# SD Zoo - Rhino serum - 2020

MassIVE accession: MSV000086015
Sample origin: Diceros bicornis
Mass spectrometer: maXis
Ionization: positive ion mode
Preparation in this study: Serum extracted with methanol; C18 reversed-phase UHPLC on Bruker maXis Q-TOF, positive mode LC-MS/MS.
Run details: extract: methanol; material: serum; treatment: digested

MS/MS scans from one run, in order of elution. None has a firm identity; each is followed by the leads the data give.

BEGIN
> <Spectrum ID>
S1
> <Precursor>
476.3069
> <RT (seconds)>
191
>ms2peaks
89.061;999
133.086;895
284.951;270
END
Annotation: Ion formula probably C20H46NO11+. A better scan would help confirm this. Some main peaks are unassigned, so the spectrum may be mixed.

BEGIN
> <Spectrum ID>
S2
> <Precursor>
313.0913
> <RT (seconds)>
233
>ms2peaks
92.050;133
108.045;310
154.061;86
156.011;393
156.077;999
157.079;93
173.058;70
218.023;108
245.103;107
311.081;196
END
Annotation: Fragments with one fitting formula: 108.045 C6H6NO+, 92.050 C6H6N+. Formula candidates: C13H12F3N4O2+ 0.15. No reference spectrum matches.

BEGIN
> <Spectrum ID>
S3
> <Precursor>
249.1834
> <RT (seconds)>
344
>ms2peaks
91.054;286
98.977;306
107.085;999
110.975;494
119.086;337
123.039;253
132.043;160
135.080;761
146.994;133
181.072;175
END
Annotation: Ion formula probably C16H25O2+. The call may need more than this one scan.
Assigned peaks: 91.054: C7H7+; 107.085: C8H11+; 119.086: C9H11+; 135.080: C9H11O+

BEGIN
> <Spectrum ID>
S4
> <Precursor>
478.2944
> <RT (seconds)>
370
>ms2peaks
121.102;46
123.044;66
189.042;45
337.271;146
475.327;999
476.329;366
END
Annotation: Ion formula probably C23H45NO7P+. A better scan would help confirm this. Some main peaks are unassigned, so the spectrum may be mixed.
